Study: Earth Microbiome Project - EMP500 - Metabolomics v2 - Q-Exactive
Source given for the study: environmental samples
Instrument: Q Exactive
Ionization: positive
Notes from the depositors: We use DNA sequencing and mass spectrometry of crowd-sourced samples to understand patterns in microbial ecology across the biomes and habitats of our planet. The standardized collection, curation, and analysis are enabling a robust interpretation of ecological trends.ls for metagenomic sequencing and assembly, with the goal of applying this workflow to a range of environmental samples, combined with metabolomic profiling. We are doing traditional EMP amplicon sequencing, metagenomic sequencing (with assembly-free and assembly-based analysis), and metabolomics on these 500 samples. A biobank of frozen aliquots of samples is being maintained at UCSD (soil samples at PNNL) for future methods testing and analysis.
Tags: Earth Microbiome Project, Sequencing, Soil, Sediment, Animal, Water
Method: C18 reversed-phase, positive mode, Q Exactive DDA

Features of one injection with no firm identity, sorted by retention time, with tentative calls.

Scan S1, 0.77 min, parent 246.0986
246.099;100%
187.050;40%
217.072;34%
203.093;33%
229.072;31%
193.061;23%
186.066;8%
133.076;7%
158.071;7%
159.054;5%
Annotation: Tentatively N=C1NC(=O)C(=C2CCNC(=O)c3[nH]ccc32)N1 or a related isomer (C11H11N5O2, [M+H]+).
Peak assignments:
- 246.099 = precursor
- 229.072 = C11H9N4O2+ (loss of NH3)
- 217.072 = C10H9N4O2+ (loss of CH3N)
- 203.093 = C10H11N4O+ (loss of HNCO)
- 187.050 = C10H7N2O2+ (loss of CH5N3)
- 186.066 = C10H8N3O+ (loss of CH4N2O)
- 159.054 = C9H7N2O+ (loss of C2H5N3O)
- 158.071 = C9H8N3+ (loss of C2H4N2O2)
- 133.076 = C8H9N2+
Structure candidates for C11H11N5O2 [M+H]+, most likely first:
- 0.50 N=C1NC(=O)C(=C2CCNC(=O)c3[nH]ccc32)N1
- 0.06 NC1=NC(=C2CNC(=O)c3[nH]ccc3C2)C(=O)N1
- 0.44 not listed

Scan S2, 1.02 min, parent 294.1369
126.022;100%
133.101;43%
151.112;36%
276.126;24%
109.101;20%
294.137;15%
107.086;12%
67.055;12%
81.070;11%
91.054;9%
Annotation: A weak lead: FA 10:1;O amide of taurine, C12H23NO5S, [M+H]+.
Peak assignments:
- 294.137 = precursor
- 276.126 = C12H22NO4S+ (loss of H2O)
- 151.112 = C10H15O+
- 126.022 = C2H8NO3S+
- 109.101 = C8H13+
- 107.086 = C8H11+
- 91.054 = C7H7+
- 81.070 = C6H9+
- 67.055 = C5H7+

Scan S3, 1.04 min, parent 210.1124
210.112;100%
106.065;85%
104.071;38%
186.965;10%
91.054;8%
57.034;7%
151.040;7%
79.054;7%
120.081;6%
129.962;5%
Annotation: C11H16NO3+; most likely C11H15NO3 as [M+H]+. No structure assigned.
Peak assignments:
- 210.112 = precursor
- 151.040 = C8H7O3+ (loss of C3H9N)
- 120.081 = C8H10N+ (loss of C3H6O3)
- 106.065 = C7H8N+
- 104.071 = C4H10NO2+
- 91.054 = C7H7+
- 79.054 = C6H7+
- 57.034 = C3H5O+
Structure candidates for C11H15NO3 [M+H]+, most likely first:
- 0.22 [4-(hydroxymethyl)-2-phenyl-1,3-oxazolidin-4-yl]methanol, OCC1(CO)COC(c2ccccc2)N1
- 0.04 2-(benzylideneamino)-2-(hydroxymethyl)propane-1,3-diol, OCC(CO)(CO)N=Cc1ccccc1
- 0.74 not listed

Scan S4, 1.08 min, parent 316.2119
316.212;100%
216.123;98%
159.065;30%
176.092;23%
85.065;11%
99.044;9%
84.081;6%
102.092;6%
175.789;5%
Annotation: [M+H]+ of C16H29NO5; best candidate, uncertain: COC(=O)CCC(=O)OCCN1C(C)(C)CC(O)CC1(C)C.
Peak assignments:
- 316.212 = precursor
- 216.123 = C10H18NO4+
- 176.092 = C7H14NO4+
- 159.065 = C7H11O4+
- 102.092 = C5H12NO+
- 99.044 = C5H7O2+
- 85.065 = C5H9O+
- 84.081 = C5H10N+
Structure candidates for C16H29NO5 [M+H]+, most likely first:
- 0.65 COC(=O)CCC(=O)OCCN1C(C)(C)CC(O)CC1(C)C
- 0.06 C=C(CC(=O)OC)OOCCN1C(C)(C)CC(O)CC1(C)C
- 0.03 COC(=O)CCC(=O)OCCN1C(C)(C)CCC(O)C1(C)C
- 0.26 not listed

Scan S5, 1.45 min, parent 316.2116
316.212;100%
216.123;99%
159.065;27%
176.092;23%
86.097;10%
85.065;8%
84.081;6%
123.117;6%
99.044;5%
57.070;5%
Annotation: [M+H]+ of C16H29NO5; best candidate, uncertain: COC(=O)CCC(=O)OCCN1C(C)(C)CC(O)CC1(C)C.
Peak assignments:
- 316.212 = precursor
- 216.123 = C10H18NO4+
- 176.092 = C7H14NO4+
- 159.065 = C7H11O4+
- 99.044 = C5H7O2+
- 86.097 = C5H12N+
- 85.065 = C5H9O+
- 84.081 = C5H10N+
- 57.070 = C4H9+
Structure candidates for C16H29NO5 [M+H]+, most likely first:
- 0.65 COC(=O)CCC(=O)OCCN1C(C)(C)CC(O)CC1(C)C
- 0.06 C=C(CC(=O)OC)OOCCN1C(C)(C)CC(O)CC1(C)C
- 0.03 COC(=O)CCC(=O)OCCN1C(C)(C)CCC(O)C1(C)C
- 0.26 not listed

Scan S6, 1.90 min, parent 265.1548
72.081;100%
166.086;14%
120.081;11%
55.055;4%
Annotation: Likely Valylphenylalanine, CC(C)C(N)C(=O)NC(Cc1ccccc1)C(=O)O or a close isomer (C14H20N2O3, [M+H]+).
Peak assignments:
- 166.086 = C9H12NO2+ (loss of C5H9NO)
- 120.081 = C8H10N+
- 72.081 = C4H10N+
Structure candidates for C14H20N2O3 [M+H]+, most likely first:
- 0.77 Valylphenylalanine, CC(C)C(N)C(=O)NC(Cc1ccccc1)C(=O)O
- 0.23 not listed

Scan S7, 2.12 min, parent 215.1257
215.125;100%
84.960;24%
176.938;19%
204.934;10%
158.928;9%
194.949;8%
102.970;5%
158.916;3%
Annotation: Reads as inorganic or metal-containing ion.

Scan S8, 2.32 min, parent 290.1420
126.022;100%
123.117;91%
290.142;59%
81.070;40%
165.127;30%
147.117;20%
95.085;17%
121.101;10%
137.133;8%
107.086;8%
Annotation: C13H24NO4S+; most likely C13H23NO4S as [M+H]+. No structure assigned.
Peak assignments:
- 290.142 = precursor
- 165.127 = C11H17O+
- 147.117 = C11H15+
- 137.133 = C10H17+
- 126.022 = C2H8NO3S+
- 107.086 = C8H11+
- 95.085 = C7H11+
- 81.070 = C6H9+
Structure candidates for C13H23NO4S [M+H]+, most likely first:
- 0.17 CC(C)=CCCC(C)=CCC(=O)NCCS(=O)(=O)O (in silico)
- 0.83 not listed

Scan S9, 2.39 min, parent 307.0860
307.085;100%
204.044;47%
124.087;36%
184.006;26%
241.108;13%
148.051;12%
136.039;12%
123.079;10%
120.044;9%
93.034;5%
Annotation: Likely Cc1cc(C)nc(NS(=O)(=O)c2ccc(NC=O)cc2)n1 (C13H14N4O3S, [M+H]+).
Peak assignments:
- 307.085 = precursor
- 241.108 = C13H13N4O+ (loss of H2O2S)
- 204.044 = C6H10N3O3S+
- 184.006 = C7H6NO3S+ (*S(=O)(=O)c1ccc(NC=O)cc1)
- 148.051 = C7H6N3O+
- 136.039 = C7H6NO2+
- 124.087 = C6H10N3+ (*Nc1nc(C)cc(C)n1)
- 123.079 = C6H9N3+•
- 120.044 = C7H6NO+ (*c1ccc(NC=O)cc1)
- 93.034 = C6H5O+
Structure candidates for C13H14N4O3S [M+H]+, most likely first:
- 0.73 Cc1cc(C)nc(NS(=O)(=O)c2ccc(NC=O)cc2)n1
- 0.27 not listed

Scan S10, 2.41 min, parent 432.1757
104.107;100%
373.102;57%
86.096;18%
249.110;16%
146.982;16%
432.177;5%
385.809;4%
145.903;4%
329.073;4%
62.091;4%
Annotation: A weak lead: LPC 9:2;O, C17H32NO8P, [M+Na]+.
Peak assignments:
- 432.177 = precursor
- 373.102 = C14H23NaO8P+ (loss of C3H9N)
- 249.110 = C12H18NaO4+
- 146.982 = C2H5NaO4P+
- 104.107 = C5H14NO+
- 86.096 = C5H12N+

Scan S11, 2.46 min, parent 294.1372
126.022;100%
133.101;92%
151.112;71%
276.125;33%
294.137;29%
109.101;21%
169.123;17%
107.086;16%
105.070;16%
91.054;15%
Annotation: A weak lead: FA 10:1;O amide of taurine, C12H23NO5S, [M+H]+.
Peak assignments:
- 294.137 = precursor
- 276.125 = C12H22NO4S+ (loss of H2O)
- 169.123 = C10H17O2+
- 151.112 = C10H15O+
- 126.022 = C2H8NO3S+
- 109.101 = C8H13+
- 107.086 = C8H11+
- 105.070 = C8H9+
- 91.054 = C7H7+

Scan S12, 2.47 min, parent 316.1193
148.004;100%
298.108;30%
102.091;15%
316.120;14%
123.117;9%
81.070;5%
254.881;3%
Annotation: Ion formula probably C12H23NNaO5S+.
Peak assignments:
- 316.120 = precursor
- 298.108 = C12H21NNaO4S+ (loss of H2O)
- 102.091 = C5H12NO+
- 81.070 = C6H9+

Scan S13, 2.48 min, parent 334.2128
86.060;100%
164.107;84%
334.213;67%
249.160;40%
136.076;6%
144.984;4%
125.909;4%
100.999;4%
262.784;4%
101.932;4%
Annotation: C18H28N3O3+; most likely C18H27N3O3 as [M+H]+. No structure assigned.
Peak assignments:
- 334.213 = precursor
- 249.160 = C14H21N2O2+ (loss of C4H7NO)
- 164.107 = C10H14NO+
- 136.076 = C8H10NO+
- 86.060 = C4H8NO+

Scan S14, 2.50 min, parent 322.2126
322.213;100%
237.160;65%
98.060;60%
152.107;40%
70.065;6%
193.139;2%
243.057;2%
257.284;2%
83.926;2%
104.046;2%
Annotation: C17H28N3O3+; most likely C17H27N3O3 as [M+H]+. No structure assigned.
Peak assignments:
- 322.213 = precursor
- 237.160 = C13H21N2O2+ (loss of C4H7NO)
- 152.107 = C9H14NO+
- 98.060 = C5H8NO+
- 70.065 = C4H8N+

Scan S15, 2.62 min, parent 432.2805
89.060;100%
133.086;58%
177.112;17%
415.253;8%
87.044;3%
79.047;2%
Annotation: Likely Nonaethylene glycol, OCCOCCOCCOCCOCCOCCOCCOCCOCCO (C18H38O10, [M+NH4]+).
Peak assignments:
- 415.253 = C18H39O10+ (loss of NH3)
- 177.112 = C8H17O4+ (*CCOCCOCCOCCO)
- 89.060 = C4H9O2+ (*CCOCCO)
Structure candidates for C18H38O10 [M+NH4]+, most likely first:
- 0.88 Nonaethylene glycol, OCCOCCOCCOCCOCCOCCOCCOCCOCCO
- 0.12 not listed

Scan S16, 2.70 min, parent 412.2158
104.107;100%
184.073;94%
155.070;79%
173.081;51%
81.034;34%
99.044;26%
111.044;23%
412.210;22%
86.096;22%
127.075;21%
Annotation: Tentative formulas, best first: C21H34NO5S+ (score 0.40, explains 100%). Low-mass fragments fit 173.081 C8H13O4+, 155.070 C8H11O3+, 127.075 C7H11O2+, 111.044 C6H7O2+, 104.107 C5H14NO+, 99.044 C5H7O2+, 86.096 C5H12N+, 81.034 C5H5O+.

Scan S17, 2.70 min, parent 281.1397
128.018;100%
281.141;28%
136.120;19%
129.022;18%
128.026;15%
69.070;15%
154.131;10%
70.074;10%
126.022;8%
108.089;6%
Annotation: Low-mass fragments fit 69.070 C5H9+.

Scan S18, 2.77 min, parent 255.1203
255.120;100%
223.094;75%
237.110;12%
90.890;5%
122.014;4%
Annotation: Ion formula probably C11H20NaO5+.
Peak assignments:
- 255.120 = precursor
- 237.110 = C11H18NaO4+ (loss of H2O)
- 223.094 = C10H16NaO4+ (loss of CH4O)

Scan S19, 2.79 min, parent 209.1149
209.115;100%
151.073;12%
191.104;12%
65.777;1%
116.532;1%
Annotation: Ion formula probably C10H18NaO3+.
Peak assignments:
- 209.115 = precursor
- 191.104 = C10H16NaO2+ (loss of H2O)
- 151.073 = C7H12NaO2+ (loss of C3H6O)

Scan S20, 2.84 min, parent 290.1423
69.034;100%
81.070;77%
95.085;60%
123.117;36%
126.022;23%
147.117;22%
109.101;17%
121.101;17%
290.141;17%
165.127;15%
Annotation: C13H24NO4S+; most likely C13H23NO4S as [M+H]+. No structure assigned.
Peak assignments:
- 290.141 = precursor
- 165.127 = C11H17O+
- 147.117 = C11H15+
- 126.022 = C2H8NO3S+
- 109.101 = C8H13+
- 95.085 = C7H11+
- 81.070 = C6H9+
- 69.034 = C4H5O+

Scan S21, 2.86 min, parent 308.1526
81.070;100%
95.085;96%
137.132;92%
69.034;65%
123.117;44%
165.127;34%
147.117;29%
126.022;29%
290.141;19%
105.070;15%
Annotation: A weak lead: FA 11:1;O amide of taurine, C13H25NO5S, [M+H]+.
Peak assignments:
- 290.141 = C13H24NO4S+ (loss of H2O)
- 165.127 = C11H17O+
- 147.117 = C11H15+
- 137.132 = C10H17+
- 126.022 = C2H8NO3S+
- 105.070 = C8H9+
- 95.085 = C7H11+
- 81.070 = C6H9+
- 69.034 = C4H5O+

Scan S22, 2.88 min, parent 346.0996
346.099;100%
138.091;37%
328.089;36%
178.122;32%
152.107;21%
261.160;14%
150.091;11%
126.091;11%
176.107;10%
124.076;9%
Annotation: Tentative formulas, best first: C21H17NO2P+ (score 0.52, explains 85%). If right, neutral C21H16NO2P, [M+H]+. Precursor loses H2O to 328.089. Low-mass fragments fit 152.107 C9H14NO+, 150.091 C9H12NO+, 138.091 C8H12NO+, 126.091 C7H12NO+, 124.076 C7H10NO+.

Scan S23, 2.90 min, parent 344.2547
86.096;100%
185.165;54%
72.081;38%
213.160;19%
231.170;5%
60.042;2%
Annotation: Tentatively Val-Leu-Ile, CCC(C)C(NC(=O)C(CC(C)C)NC(=O)C(N)C(C)C)C(=O)O or a related isomer (C17H33N3O4, [M+H]+). Likely class: Polypeptides.
Peak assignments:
- 231.170 = C11H23N2O3+
- 213.160 = C11H21N2O2+
- 185.165 = C10H21N2O+
- 86.096 = C5H12N+
- 72.081 = C4H10N+
Structure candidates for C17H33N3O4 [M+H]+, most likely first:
- 0.06 Val-Ile-Ile, CCC(C)C(NC(=O)C(NC(=O)C(N)C(C)C)C(C)CC)C(=O)O
- 0.04 Val-Ile-Leu, CCC(C)C(NC(=O)C(N)C(C)C)C(=O)NC(CC(C)C)C(=O)O
- 0.03 Val-Leu-Ile, CCC(C)C(NC(=O)C(CC(C)C)NC(=O)C(N)C(C)C)C(=O)O
- 0.87 not listed

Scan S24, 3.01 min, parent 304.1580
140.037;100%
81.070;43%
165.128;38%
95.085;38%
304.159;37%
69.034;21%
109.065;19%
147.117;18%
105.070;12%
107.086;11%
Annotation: Ion formula probably C14H26NO4S+.
Peak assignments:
- 304.159 = precursor
- 165.128 = C11H17O+
- 147.117 = C11H15+
- 140.037 = C3H10NO3S+
- 109.065 = C7H9O+
- 107.086 = C8H11+
- 105.070 = C8H9+
- 95.085 = C7H11+
- 81.070 = C6H9+
- 69.034 = C4H5O+

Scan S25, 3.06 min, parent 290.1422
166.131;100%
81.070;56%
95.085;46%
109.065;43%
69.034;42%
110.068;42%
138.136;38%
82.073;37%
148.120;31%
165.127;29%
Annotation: C13H24NO4S+; most likely C13H23NO4S as [M+H]+. No structure assigned. This scan alone may not settle the call.
Peak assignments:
- 165.127 = C11H17O+
- 109.065 = C7H9O+
- 95.085 = C7H11+
- 81.070 = C6H9+
- 69.034 = C4H5O+

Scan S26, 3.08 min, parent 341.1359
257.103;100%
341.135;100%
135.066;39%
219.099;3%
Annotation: C16H17N6O3+; most likely C16H16N6O3 as [M+H]+. No structure assigned.
Peak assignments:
- 341.135 = precursor
- 257.103 = C13H13N4O2+ (loss of C3H4N2O)
- 135.066 = C6H7N4+
Structure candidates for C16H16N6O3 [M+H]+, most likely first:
- 0.25 clathridimine, CN1C(=N)NC(=Nc2nc(Cc3ccc4c(c3)OCO4)cn2C)C1=O
- 0.05 Cc1noc(CNc2ncc(Cc3ccc4c(c3)OCO4)c(N)n2)n1 (in silico)
- 0.70 not listed

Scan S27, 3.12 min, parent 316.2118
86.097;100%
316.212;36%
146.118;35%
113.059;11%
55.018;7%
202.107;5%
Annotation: C16H30NO5+; most likely C16H29NO5 as [M+H]+. No structure assigned. This scan alone may not settle the call.
Peak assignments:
- 316.212 = precursor
- 202.107 = C9H16NO4+
- 146.118 = C7H16NO2+
- 113.059 = C6H9O2+
- 86.097 = C5H12N+
- 55.018 = C3H3O+
Structure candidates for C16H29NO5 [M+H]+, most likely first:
- 0.08 CC(C)CC(NC(=O)CCCCCCCCC(=O)O)C(=O)O (in silico)
- 0.04 CCC(C)C(NC(=O)CCCCCCCCC(=O)O)C(=O)O (in silico)
- 0.88 not listed

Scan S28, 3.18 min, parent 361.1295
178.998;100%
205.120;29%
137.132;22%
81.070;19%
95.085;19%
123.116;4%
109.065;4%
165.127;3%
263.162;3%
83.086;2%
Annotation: Low-mass fragments fit 137.132 C10H17+, 95.085 C7H11+, 81.070 C6H9+.

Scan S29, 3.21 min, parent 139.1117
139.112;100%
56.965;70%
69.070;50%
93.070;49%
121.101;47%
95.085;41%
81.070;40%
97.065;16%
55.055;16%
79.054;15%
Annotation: Composition C9H15O+; not identified further.
Peak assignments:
- 139.112 = precursor
- 97.065 = C6H9O+ (loss of C3H6)
- 95.085 = C7H11+ (loss of C2H4O)
- 93.070 = C7H9+ (loss of C2H6O)
- 81.070 = C6H9+ (loss of C3H6O)
- 79.054 = C6H7+ (loss of C3H8O)
- 69.070 = C5H9+ (loss of C4H6O)
- 55.055 = C4H7+ (loss of C5H8O)
Structure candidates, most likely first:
- 0.10 Trans,cis-2,6-Nonadienal, CCC=CCCC=CC=O as [M+H]+
- 0.05 4-Hydroxynonenal, CCCCCC(O)C=CC=O as [M+H-H2O]+
- 0.03 2-prop-2-enylcyclohexan-1-one, C=CCC1CCCCC1=O as [M+H]+
- 0.82 not listed

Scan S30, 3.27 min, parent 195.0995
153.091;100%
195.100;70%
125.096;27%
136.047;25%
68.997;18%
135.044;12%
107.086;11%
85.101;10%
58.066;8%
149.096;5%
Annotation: Tentative formulas, best first: C9H16NaO3+ (score 0.08, explains 59%). Low-mass fragments fit 153.091 C9H13O2+, 125.096 C8H13O+, 85.101 C6H13+.

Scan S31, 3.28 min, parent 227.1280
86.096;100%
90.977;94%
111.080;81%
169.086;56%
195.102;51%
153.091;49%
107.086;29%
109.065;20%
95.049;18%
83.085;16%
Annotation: Precursor loses CH4O to 195.102. Low-mass fragments fit 169.086 C9H13O3+, 153.091 C9H13O2+, 111.080 C7H11O+, 109.065 C7H9O+, 107.086 C8H11+, 95.049 C6H7O+, 86.096 C5H12N+, 83.085 C6H11+.

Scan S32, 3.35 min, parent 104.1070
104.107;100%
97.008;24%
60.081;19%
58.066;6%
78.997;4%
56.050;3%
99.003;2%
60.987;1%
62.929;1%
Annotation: Composition C5H14NO+; not identified further.

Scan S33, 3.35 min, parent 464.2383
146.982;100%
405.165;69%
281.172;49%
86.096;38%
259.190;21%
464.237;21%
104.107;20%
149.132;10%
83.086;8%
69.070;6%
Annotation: A weak lead: LPC 11:0;O, C19H40NO8P, [M+Na]+.
Peak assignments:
- 464.237 = precursor
- 405.165 = C16H31NaO8P+ (loss of C3H9N)
- 281.172 = C14H26NaO4+
- 259.190 = C14H27O4+
- 149.132 = C11H17+
- 146.982 = C2H5NaO4P+
- 104.107 = C5H14NO+
- 86.096 = C5H12N+
- 83.086 = C6H11+
- 69.070 = C5H9+

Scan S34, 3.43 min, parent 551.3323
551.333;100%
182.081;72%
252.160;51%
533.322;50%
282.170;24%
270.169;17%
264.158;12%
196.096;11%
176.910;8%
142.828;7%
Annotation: C29H47N2O8+; most likely C29H46N2O8 as [M+H]+. No structure assigned.
Peak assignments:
- 551.333 = precursor
- 533.322 = C29H45N2O7+ (loss of H2O)
- 282.170 = C15H24NO4+
- 270.169 = C14H24NO4+
- 252.160 = C14H22NO3+
- 196.096 = C10H14NO3+
- 182.081 = C9H12NO3+
